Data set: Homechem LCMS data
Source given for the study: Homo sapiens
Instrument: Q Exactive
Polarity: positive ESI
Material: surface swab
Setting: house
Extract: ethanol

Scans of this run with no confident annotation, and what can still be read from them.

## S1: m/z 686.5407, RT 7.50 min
89.0597 ... 999 = C4H9O2+
133.0857 ... 423 = C6H13O3+
85.1012 ... 175 = C6H13+
177.1119 ... 118 = C8H17O4+
87.0441 ... 83 = C4H7O2+
117.0909 ... 63 = C6H13O2+
97.1010 ... 51 = C7H13+
83.0856 ... 45 = C6H11+
669.5146 ... 43 = C35H73O11+ (loss of NH3)
686.5397 ... 37 = C35H76NO11+ (precursor)
Call: Tentatively CCCCCCCCCCCCCCCOCCOCCOCCOCCOCCOCCOCCOCCOCCOCCO or a related isomer (C35H72O11, [M+NH4]+). Likely class: Organooxygen compounds. (p = 0.63).
Ranked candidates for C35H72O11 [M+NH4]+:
  CCCCCCCCCCCCCCCOCCOCCOCCOCCOCCOCCOCCOCCOCCOCCO: 63%
  other: 37%

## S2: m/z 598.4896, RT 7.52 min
89.0597 ... 999
133.0857 ... 436
85.1012 ... 178 = C6H13+
177.1119 ... 126
581.4628 ... 63 = C31H65O9+ (loss of NH3)
97.1011 ... 54 = C7H13+
87.0441 ... 50 = C4H7O2+
371.2270 ... 46 = C16H35O9+
117.0908 ... 44 = C6H13O2+
83.0855 ... 32
Call: Tentatively CCCCCCCCCCCCCCCOCCOCCOCCOCCOCCOCCOCCOCCO or a related isomer (C31H64O9, [M+NH4]+). Likely class: Organooxygen compounds. (p = 0.68).
Ranked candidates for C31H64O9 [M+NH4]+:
  CCCCCCCCCCCCCCCOCCOCCOCCOCCOCCOCCOCCOCCO: 68%
  other: 32%

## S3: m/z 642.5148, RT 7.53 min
89.0596 ... 999 = C4H9O2+
133.0857 ... 390 = C6H13O3+
85.1012 ... 186 = C6H13+
177.1119 ... 116 = C8H17O4+
87.0440 ... 74 = C4H7O2+
625.4875 ... 62 = C33H69O10+ (loss of NH3)
117.0907 ... 58 = C6H13O2+
97.1011 ... 54 = C7H13+
83.0855 ... 41 = C6H11+
299.2941 ... 30
Call: Tentatively CCCCCCCCCCCCCCCOCCOCCOCCOCCOCCOCCOCCOCCOCCO or a related isomer (C33H68O10, [M+NH4]+). Likely class: Organooxygen compounds. (p = 0.51).
Ranked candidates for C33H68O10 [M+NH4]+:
  CCCCCCCCCCCCCCCOCCOCCOCCOCCOCCOCCOCCOCCOCCO: 51%
  other: 49%

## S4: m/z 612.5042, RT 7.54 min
89.0596 ... 999
133.0857 ... 385
85.1012 ... 211 = C6H13+
177.1119 ... 113
595.4768 ... 75 = C32H67O9+ (loss of NH3)
97.1010 ... 66 = C7H13+
87.0440 ... 60 = C4H7O2+
83.0855 ... 46 = C6H11+
117.0908 ... 45 = C6H13O2+
313.3094 ... 32
Call: Tentatively CCCCCCCCCCCCCCCCOCCOCCOCCOCCOCCOCCOCCOCCO or a related isomer (C32H66O9, [M+NH4]+). Likely class: Organooxygen compounds. (p = 0.54).
Ranked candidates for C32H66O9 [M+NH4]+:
  CCCCCCCCCCCCCCCCOCCOCCOCCOCCOCCOCCOCCOCCO: 54%
  other: 46%

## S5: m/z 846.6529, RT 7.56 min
749.5370 ... 999
173.1534 ... 492 = C10H21O2+
115.1116 ... 290 = C7H15O+
117.0909 ... 245 = C6H13O2+
87.0440 ... 141 = C4H7O2+
89.0596 ... 140 = C4H9O2+
231.1953 ... 65 = C13H27O3+
85.1013 ... 62 = C6H13+
101.0961 ... 61 = C6H13O+
175.1323 ... 52 = C9H19O3+
Call: Ion C43H92NO14+, likely [M+NH4]+ of C43H88O14; structure open. Likely class: Organooxygen compounds. This scan alone may not settle the call. (p = 0.82)

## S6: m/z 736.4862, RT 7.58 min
89.0597 ... 999 = C4H9O2+
133.0858 ... 471 = C6H13O3+
639.5033 ... 339 = C34H71O10+ (loss of H3NO3S)
656.5300 ... 263
85.1012 ... 177 = C6H13+
177.1119 ... 167 = C8H17O4+
117.0909 ... 68 = C6H13O2+
313.3092 ... 64 = C20H41O2+
97.1010 ... 59 = C7H13+
415.2536 ... 57 = C18H39O10+
Call: Tentatively CCCCCCCCCCCCCCCCOCCOCCOCCOCCOCCOCCOCCOCCOCCOS(=O)(=O)O or a related isomer (C34H70O13S, [M+NH4]+). (p = 0.54).
Ranked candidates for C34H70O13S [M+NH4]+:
  CCCCCCCCCCCCCCCCOCCOCCOCCOCCOCCOCCOCCOCCOCCOS(=O)(=O)O: 54%
  other: 46%

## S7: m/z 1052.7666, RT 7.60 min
89.0597 ... 999 = C4H9O2+
133.0858 ... 358 = C6H13O3+
87.0441 ... 195 = C4H7O2+
85.1012 ... 176 = C6H13+
117.0908 ... 95 = C6H13O2+
177.1122 ... 89 = C8H17O4+
83.0855 ... 51 = C6H11+
97.1010 ... 42 = C7H13+
107.0700 ... 22
542.4443 ... 21
Call: Tentatively CCCCCCCCCCCCCCCCOCCOCCOCCOCCOCCOCCOCCOCCOCCOCCOCCOCCOCCOCCOCCOCCOCCOCCO or a related isomer (C52H106O19, [M+NH4]+). Likely class: Organooxygen compounds. (p = 0.68).
Ranked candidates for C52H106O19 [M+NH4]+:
  CCCCCCCCCCCCCCCCOCCOCCOCCOCCOCCOCCOCCOCCOCCOCCOCCOCCOCCOCCOCCOCCOCCOCCO: 68%
  other: 32%

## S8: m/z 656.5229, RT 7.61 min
89.0597 ... 999
133.0858 ... 419
85.1012 ... 209 = C6H13+
177.1120 ... 123
87.0440 ... 77 = C4H7O2+
97.1012 ... 73 = C7H13+
117.0909 ... 65 = C6H13O2+
639.5033 ... 55
83.0855 ... 52 = C6H11+
111.1168 ... 34
Call: Best ion formula, uncertain: C39H71NNaO5+. This ion alone may not settle the call. (p = 0.64)

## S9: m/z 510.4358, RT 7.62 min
89.0597 ... 999
133.0857 ... 423
85.1012 ... 188 = C6H13+
493.4091 ... 126 = C27H57O7+ (loss of NH3)
283.1749 ... 125 = C12H27O7+
177.1119 ... 108
97.1011 ... 46 = C7H13+
83.0856 ... 34
299.2935 ... 30
87.0440 ... 23
Call: Tentatively CCCCCCCCCCCCCCCOCCOCCOCCOCCOCCOCCO or a related isomer (C27H56O7, [M+NH4]+). Likely class: Organooxygen compounds. (p = 0.51).
Ranked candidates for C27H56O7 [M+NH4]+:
  CCCCCCCCCCCCCCCOCCOCCOCCOCCOCCOCCO: 51%
  other: 49%

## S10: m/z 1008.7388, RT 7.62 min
89.0596 ... 999 = C4H9O2+
133.0857 ... 405 = C6H13O3+
87.0440 ... 219 = C4H7O2+
85.1012 ... 156 = C6H13+
177.1121 ... 119 = C8H17O4+
117.0908 ... 99 = C6H13O2+
97.1009 ... 57 = C7H13+
83.0855 ... 38
131.0699 ... 36
221.1373 ... 31
Call: Tentatively CCCCCCCCCCCCCCCCOCCOCCOCCOCCOCCOCCOCCOCCOCCOCCOCCOCCOCCOCCOCCOCCOCCO or a related isomer (C50H102O18, [M+NH4]+). (p = 0.52).
Ranked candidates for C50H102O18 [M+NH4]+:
  CCCCCCCCCCCCCCCCOCCOCCOCCOCCOCCOCCOCCOCCOCCOCCOCCOCCOCCOCCOCCOCCOCCO: 34%
  other: 66%

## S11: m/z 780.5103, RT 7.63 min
89.0596 ... 999 = C4H9O2+
133.0858 ... 386 = C6H13O3+
700.5561 ... 205
85.1012 ... 175 = C6H13+
683.5292 ... 151 = C36H75O11+ (loss of H3NO3S)
177.1118 ... 103 = C8H17O4+
87.0440 ... 85 = C4H7O2+
117.0906 ... 69 = C6H13O2+
97.1012 ... 62 = C7H13+
83.0854 ... 53 = C6H11+
Call: Ion C36H78NO14S+, likely [M+NH4]+ of C36H74O14S; structure open. (p = 0.71).
Ranked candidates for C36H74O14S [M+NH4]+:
  CCCCCCCCCCCCCCCCOCCOCCOCCOCCOCCOCCOCCOCCOCCOCCOS(=O)(=O)O: 49%
  other: 51%

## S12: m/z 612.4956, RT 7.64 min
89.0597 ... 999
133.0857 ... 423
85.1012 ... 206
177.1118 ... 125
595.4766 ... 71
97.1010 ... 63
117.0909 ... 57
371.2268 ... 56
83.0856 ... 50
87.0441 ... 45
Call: By mass alone: 133.0857 C6H13O3+, 117.0909 C6H13O2+, 97.1010 C7H13+, 89.0597 C4H9O2+, 85.1012 C6H13+, 83.0856 C6H11+. Formula: undetermined. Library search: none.

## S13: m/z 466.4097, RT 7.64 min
89.0597 ... 999
133.0857 ... 435
239.1485 ... 170 = C10H23O6+
85.1012 ... 161 = C6H13+
449.3831 ... 160 = C25H53O6+ (loss of NH3)
177.1119 ... 64
97.1010 ... 37
151.0963 ... 31
195.1221 ... 30
83.0854 ... 26
Call: Tentatively CCCCCCCCCCCCCCCOCCOCCOCCOCCOCCO or a related isomer (C25H52O6, [M+NH4]+). Likely class: Organooxygen compounds. (p = 0.54).
Ranked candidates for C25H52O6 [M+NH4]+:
  CCCCCCCCCCCCCCCOCCOCCOCCOCCOCCO: 54%
  other: 46%

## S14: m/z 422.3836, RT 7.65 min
89.0596 ... 999
133.0857 ... 378
405.3568 ... 333 = C23H49O5+ (loss of NH3)
195.1223 ... 315 = C8H19O5+
85.1011 ... 181 = C6H13+
177.1119 ... 84
107.0700 ... 65 = C4H11O3+
151.0963 ... 58 = C6H15O4+
97.1009 ... 34
83.0854 ... 26
Call: Tentatively 2-[2-[2-(2-pentadecoxyethoxy)ethoxy]ethoxy]ethanol, CCCCCCCCCCCCCCCOCCOCCOCCOCCO or a related isomer (C23H48O5, [M+NH4]+). Likely class: Organooxygen compounds. (p = 0.52).
Ranked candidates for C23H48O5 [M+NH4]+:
  2-[2-[2-(2-pentadecoxyethoxy)ethoxy]ethoxy]ethanol, CCCCCCCCCCCCCCCOCCOCCOCCOCCO: 52%
  other: 48%

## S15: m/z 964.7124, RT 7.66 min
89.0597 ... 999 = C4H9O2+
133.0857 ... 308 = C6H13O3+
87.0440 ... 185 = C4H7O2+
85.1012 ... 167 = C6H13+
177.1119 ... 82 = C8H17O4+
117.0908 ... 78 = C6H13O2+
97.1011 ... 55 = C7H13+
83.0855 ... 36
131.0699 ... 30
Call: Tentatively CCCCCCCCCCCCCCCCOCCOCCOCCOCCOCCOCCOCCOCCOCCOCCOCCOCCOCCOCCOCCOCCO or a related isomer (C48H98O17, [M+NH4]+). Likely class: Organooxygen compounds. (p = 0.62).
Ranked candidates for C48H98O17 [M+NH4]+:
  CCCCCCCCCCCCCCCCOCCOCCOCCOCCOCCOCCOCCOCCOCCOCCOCCOCCOCCOCCOCCOCCO: 62%
  other: 38%

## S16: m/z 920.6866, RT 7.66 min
89.0596 ... 999 = C4H9O2+
133.0857 ... 450 = C6H13O3+
85.1012 ... 168 = C6H13+
87.0440 ... 166 = C4H7O2+
177.1118 ... 131 = C8H17O4+
117.0908 ... 92 = C6H13O2+
97.1011 ... 59 = C7H13+
83.0856 ... 48 = C6H11+
111.1167 ... 36
131.0702 ... 36
Call: Tentatively CCCCCCCCCCCCCCCCOCCOCCOCCOCCOCCOCCOCCOCCOCCOCCOCCOCCOCCOCCOCCO or a related isomer (C46H94O16, [M+NH4]+). Likely class: Organooxygen compounds. (p = 0.51).
Ranked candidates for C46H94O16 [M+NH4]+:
  CCCCCCCCCCCCCCCCOCCOCCOCCOCCOCCOCCOCCOCCOCCOCCOCCOCCOCCOCCOCCO: 37%
  other: 63%

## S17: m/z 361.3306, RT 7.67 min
89.0597 ... 999
151.0964 ... 211 = C6H15O4+
85.1012 ... 176 = C6H13+
133.0857 ... 127
107.0702 ... 44 = C4H11O3+
97.1009 ... 24
83.0855 ... 21
Call: [M+H]+ of C21H44O4; probably 2-[2-(2-pentadecoxyethoxy)ethoxy]ethanol, CCCCCCCCCCCCCCCOCCOCCOCCO or a near isomer. Likely class: Organooxygen compounds. (p = 0.74).
Ranked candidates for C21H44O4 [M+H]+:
  2-[2-(2-pentadecoxyethoxy)ethoxy]ethanol, CCCCCCCCCCCCCCCOCCOCCOCCO: 74%
  other: 26%

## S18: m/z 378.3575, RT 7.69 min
89.0597 ... 999
151.0964 ... 630 = C6H15O4+
133.0857 ... 240
361.3316 ... 125 = C21H45O4+ (loss of NH3)
85.1012 ... 118 = C6H13+
107.0700 ... 63 = C4H11O3+
87.0441 ... 62 = C4H7O2+
97.1007 ... 23
83.0854 ... 23
278.1850 ... 21
Call: Tentatively 2-[2-(2-pentadecoxyethoxy)ethoxy]ethanol, CCCCCCCCCCCCCCCOCCOCCOCCO or a related isomer (C21H44O4, [M+NH4]+). Likely class: Organooxygen compounds. (p = 0.66).
Ranked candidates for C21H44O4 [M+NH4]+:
  2-[2-(2-pentadecoxyethoxy)ethoxy]ethanol, CCCCCCCCCCCCCCCOCCOCCOCCO: 66%
  other: 34%

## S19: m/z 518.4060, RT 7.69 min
313.2733 ... 999 = C19H37O3+
227.1276 ... 890 = C12H19O4+
125.0959 ... 657 = C8H13O+
189.1118 ... 589 = C9H17O4+
245.1381 ... 557 = C12H21O5+
97.1011 ... 430 = C7H13+
483.3674 ... 351 = C28H51O6+ (loss of H2O + NH3)
83.0856 ... 190 = C6H11+
171.1014 ... 172 = C9H15O3+
95.0854 ... 169 = C7H11+
Call: Best ion formula, uncertain: C28H56NO7+.

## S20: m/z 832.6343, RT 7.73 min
89.0597 ... 999 = C4H9O2+
133.0857 ... 356 = C6H13O3+
85.1012 ... 183 = C6H13+
87.0440 ... 141 = C4H7O2+
177.1119 ... 92 = C8H17O4+
117.0908 ... 76 = C6H13O2+
97.1011 ... 58 = C7H13+
83.0856 ... 44 = C6H11+
111.1167 ... 29
832.6360 ... 26 = C42H90NO14+ (precursor)
Call: Tentatively CCCCCCCCCCCCCCCCOCCOCCOCCOCCOCCOCCOCCOCCOCCOCCOCCOCCOCCO or a related isomer (C42H86O14, [M+NH4]+). Likely class: Organooxygen compounds. (p = 0.52)

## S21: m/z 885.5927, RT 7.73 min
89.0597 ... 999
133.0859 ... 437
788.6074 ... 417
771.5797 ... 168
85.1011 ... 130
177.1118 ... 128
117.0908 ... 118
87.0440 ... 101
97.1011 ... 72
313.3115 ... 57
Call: By mass alone: 133.0859 C6H13O3+, 117.0908 C6H13O2+, 97.1011 C7H13+, 89.0597 C4H9O2+, 87.0440 C4H7O2+, 85.1011 C6H13+. Formula: undetermined. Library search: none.

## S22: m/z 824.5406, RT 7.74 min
89.0596 ... 999 = C4H9O2+
133.0857 ... 448 = C6H13O3+
85.1012 ... 184 = C6H13+
744.5797 ... 165
727.5542 ... 110 = C38H79O12+ (loss of H3NO3S)
177.1121 ... 96 = C8H17O4+
87.0440 ... 77 = C4H7O2+
97.1010 ... 70 = C7H13+
117.0908 ... 55 = C6H13O2+
111.1165 ... 45 = C8H15+
Call: Ion C38H82NO15S+, likely [M+NH4]+ of C38H78O15S; structure open. (p = 0.75).
Ranked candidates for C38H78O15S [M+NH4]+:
  CCCCCCCCCCCCCCCCOCCOCCOCCOCCOCCOCCOCCOCCOCCOCCOCCOS(=O)(=O)O (in silico): 16%
  other: 84%

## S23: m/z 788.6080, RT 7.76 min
89.0596 ... 999 = C4H9O2+
133.0857 ... 476 = C6H13O3+
85.1012 ... 171 = C6H13+
177.1119 ... 148 = C8H17O4+
87.0440 ... 115 = C4H7O2+
117.0908 ... 92 = C6H13O2+
97.1011 ... 63 = C7H13+
788.6087 ... 50 = C40H86NO13+ (precursor)
313.3096 ... 50 = C20H41O2+
83.0855 ... 43 = C6H11+
Call: Tentatively CCCCCCCCCCCCCCCCOCCOCCOCCOCCOCCOCCOCCOCCOCCOCCOCCOCCO or a related isomer (C40H82O13, [M+NH4]+). Likely class: Organooxygen compounds. (p = 0.52).
Ranked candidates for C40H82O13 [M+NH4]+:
  CCCCCCCCCCCCCCCCOCCOCCOCCOCCOCCOCCOCCOCCOCCOCCOCCOCCO: 38%
  CCCCCCCCC(CCCCCC)COCCOCCOCCOCCOCCOCCOCCOCCOCCOCCOCCOCCO: 5%
  CCCCCCCCCCCCC(CC)COCCOCCOCCOCCOCCOCCOCCOCCOCCOCCOCCOCCO: 4%
  other: 53%

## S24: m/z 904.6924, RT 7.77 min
173.1534 ... 999 = C10H21O2+
115.1116 ... 619 = C7H15O+
117.0909 ... 537 = C6H13O2+
89.0597 ... 84 = C4H9O2+
175.1329 ... 82 = C9H19O3+
97.1010 ... 73 = C7H13+
231.1966 ... 61
101.0961 ... 52 = C6H13O+
87.0441 ... 47 = C4H7O2+
616.7615 ... 41
Call: Best ion formula, uncertain: C46H98NO15+. (p = 0.66).
Ranked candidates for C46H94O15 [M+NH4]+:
  CCCCOCC(C)OCC(C)OCC(C)OCC(C)OCC(C)OCC(C)OCC(C)OCC(C)OCC(C)OCC(C)OCC(C)OCC(C)OCC(C)OCC(C)O: 43%
  CCCCOC(C)COC(C)COC(C)COC(C)COC(C)COC(C)COC(C)COC(C)COC(C)COC(C)COC(C)COC(C)COC(C)COC(C)CO: 9%
  other: 48%

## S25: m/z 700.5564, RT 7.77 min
89.0596 ... 999 = C4H9O2+
133.0857 ... 413 = C6H13O3+
85.1012 ... 189 = C6H13+
177.1119 ... 107 = C8H17O4+
87.0440 ... 86 = C4H7O2+
97.1011 ... 65 = C7H13+
117.0908 ... 64 = C6H13O2+
83.0856 ... 47 = C6H11+
683.5297 ... 33
111.1167 ... 33
Call: Tentatively CCCCCCCCCCCCCCCCOCCOCCOCCOCCOCCOCCOCCOCCOCCOCCO or a related isomer (C36H74O11, [M+NH4]+). Likely class: Organooxygen compounds. (p = 0.51).
Ranked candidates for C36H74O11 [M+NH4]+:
  CCCCCCCCCCCCCCCCOCCOCCOCCOCCOCCOCCOCCOCCOCCOCCO: 51%
  other: 49%

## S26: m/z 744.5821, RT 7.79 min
89.0596 ... 999 = C4H9O2+
133.0857 ... 401 = C6H13O3+
85.1012 ... 174 = C6H13+
177.1119 ... 121 = C8H17O4+
87.0440 ... 107 = C4H7O2+
117.0907 ... 70 = C6H13O2+
97.1011 ... 58 = C7H13+
83.0855 ... 53 = C6H11+
111.1167 ... 33
744.5812 ... 30 = C38H82NO12+ (precursor)
Call: Tentatively CCCCCCCCCCCCCCCCOCCOCCOCCOCCOCCOCCOCCOCCOCCOCCOCCO or a related isomer (C38H78O12, [M+NH4]+). Likely class: Organooxygen compounds. (p = 0.63).
Ranked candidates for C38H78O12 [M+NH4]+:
  CCCCCCCCCCCCCCCCOCCOCCOCCOCCOCCOCCOCCOCCOCCOCCOCCO: 63%
  other: 37%

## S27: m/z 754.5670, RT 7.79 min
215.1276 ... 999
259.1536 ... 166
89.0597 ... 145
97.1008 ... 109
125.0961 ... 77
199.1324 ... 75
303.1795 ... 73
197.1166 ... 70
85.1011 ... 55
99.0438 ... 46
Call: Ranked ion formulas (unconfirmed): C39H80NO12+, score 0.50. Assuming C39H80NO12+: peaks explained: 303.1795 C15H27O6+, 259.1536 C13H23O5+, 215.1276 C11H19O4+, 199.1324 C11H19O3+, 197.1166 C11H17O3+, 125.0961 C8H13O+, 99.0438 C5H7O2+, 97.1008 C7H13+, 89.0597 C4H9O2+, 85.1011 C6H13+. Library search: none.

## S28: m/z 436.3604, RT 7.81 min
89.0597 ... 999
391.3410 ... 460 = C22H47O5+ (loss of CH3NO)
195.1223 ... 417 = C8H19O5+
133.0858 ... 371
85.1012 ... 241 = C6H13+
177.1117 ... 105
107.0700 ... 78 = C4H11O3+
151.0963 ... 64 = C6H15O4+
419.3734 ... 55
97.1009 ... 45 = C7H13+
Call: Ion C23H50NO6+, likely [M+NH4]+ of C23H46O6; structure open. Likely class: Carboxylic acids and derivatives. (p = 0.79).
Ranked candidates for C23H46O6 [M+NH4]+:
  CCCCCCCCCCCCCCOCCOCCOCCOCCOC=O (in silico): 14%
  other: 86%

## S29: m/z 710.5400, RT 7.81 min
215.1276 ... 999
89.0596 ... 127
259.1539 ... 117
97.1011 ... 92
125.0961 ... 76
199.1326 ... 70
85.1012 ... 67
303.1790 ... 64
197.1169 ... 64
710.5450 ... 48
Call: By mass alone: 125.0961 C8H13O+, 97.1011 C7H13+, 89.0596 C4H9O2+, 85.1012 C6H13+. Formula: undetermined. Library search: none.

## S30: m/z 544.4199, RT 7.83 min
227.1273 ... 999 = C12H19O4+
509.3832 ... 636 = C30H53O6+ (loss of H2O + NH3)
125.0961 ... 481 = C8H13O+
97.1012 ... 424 = C7H13+
189.1115 ... 356 = C9H17O4+
339.2878 ... 268 = C21H39O3+
245.1376 ... 246 = C12H21O5+
95.0854 ... 231 = C7H11+
253.1431 ... 179 = C14H21O4+
107.0855 ... 169 = C8H11+
Call: Best ion formula, uncertain: C30H58NO7+.

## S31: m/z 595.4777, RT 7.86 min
89.0596 ... 999
133.0857 ... 327
85.1012 ... 222 = C6H13+
177.1120 ... 74
97.1010 ... 61 = C7H13+
87.0441 ... 59 = C4H7O2+
117.0909 ... 42 = C6H13O2+
83.0856 ... 38
107.0700 ... 21
111.1167 ... 21
Call: Best ion formula, uncertain: C32H67O9+. (p = 0.73)

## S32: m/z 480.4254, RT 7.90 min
89.0596 ... 999
133.0857 ... 443
85.1012 ... 187 = C6H13+
463.3986 ... 186 = C26H55O6+ (loss of NH3)
239.1485 ... 128 = C10H23O6+
177.1118 ... 77
97.1011 ... 55 = C7H13+
83.0855 ... 34
151.0963 ... 33
111.1167 ... 27
Call: Tentatively 2-[2-[2-[2-(2-hexadecoxyethoxy)ethoxy]ethoxy]ethoxy]ethanol, CCCCCCCCCCCCCCCCOCCOCCOCCOCCOCCO or a related isomer (C26H54O6, [M+NH4]+). (p = 0.56).
Ranked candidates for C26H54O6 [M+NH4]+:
  2-[2-[2-[2-(2-hexadecoxyethoxy)ethoxy]ethoxy]ethoxy]ethanol, CCCCCCCCCCCCCCCCOCCOCCOCCOCCOCCO: 56%
  other: 44%

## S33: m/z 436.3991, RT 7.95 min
89.0597 ... 999
133.0858 ... 356
419.3725 ... 266 = C24H51O5+ (loss of NH3)
195.1224 ... 236 = C8H19O5+
85.1012 ... 167 = C6H13+
177.1119 ... 83
107.0703 ... 51 = C4H11O3+
151.0964 ... 46 = C6H15O4+
97.1011 ... 41 = C7H13+
83.0856 ... 32
Call: [M+NH4]+ of C24H50O5; probably 2-[2-[2-(2-hexadecoxyethoxy)ethoxy]ethoxy]ethanol, CCCCCCCCCCCCCCCCOCCOCCOCCOCCO or a near isomer. Likely class: Organooxygen compounds. (p = 0.73).
Ranked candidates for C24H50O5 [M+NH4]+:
  2-[2-[2-(2-hexadecoxyethoxy)ethoxy]ethoxy]ethanol, CCCCCCCCCCCCCCCCOCCOCCOCCOCCO: 73%
  other: 27%

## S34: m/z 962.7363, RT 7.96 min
173.1535 ... 999 = C10H21O2+
115.1115 ... 634 = C7H15O+
117.0909 ... 377 = C6H13O2+
231.1954 ... 107 = C13H27O3+
101.0960 ... 79 = C6H13O+
175.1324 ... 79 = C9H19O3+
97.1012 ... 51 = C7H13+
233.1734 ... 47 = C12H25O4+
115.0755 ... 43 = C6H11O2+
159.1376 ... 39
Call: Best ion formula, uncertain: C49H104NO16+. (p = 0.50).
Ranked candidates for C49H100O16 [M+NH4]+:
  CCCCOCC(C)OCC(C)OCC(C)OCC(C)OCC(C)OCC(C)OCC(C)OCC(C)OCC(C)OCC(C)OCC(C)OCC(C)OCC(C)OCC(C)OCC(C)O (in silico): 13%
  other: 87%
